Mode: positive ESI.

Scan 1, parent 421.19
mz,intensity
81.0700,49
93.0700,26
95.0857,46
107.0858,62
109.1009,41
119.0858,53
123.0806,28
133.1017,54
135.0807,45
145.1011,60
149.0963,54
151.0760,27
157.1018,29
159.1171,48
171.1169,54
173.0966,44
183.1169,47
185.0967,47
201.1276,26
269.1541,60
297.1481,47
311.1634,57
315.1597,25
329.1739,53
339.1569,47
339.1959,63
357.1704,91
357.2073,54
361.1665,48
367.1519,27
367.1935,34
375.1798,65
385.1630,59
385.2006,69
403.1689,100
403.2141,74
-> Small ions: 171.1169 C13H15+, 149.0963 C10H13O+, 107.0858 C8H11+. RT 419 s.

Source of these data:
Source given for the study: environmental samples
Mass spectrometer: Q Exactive
This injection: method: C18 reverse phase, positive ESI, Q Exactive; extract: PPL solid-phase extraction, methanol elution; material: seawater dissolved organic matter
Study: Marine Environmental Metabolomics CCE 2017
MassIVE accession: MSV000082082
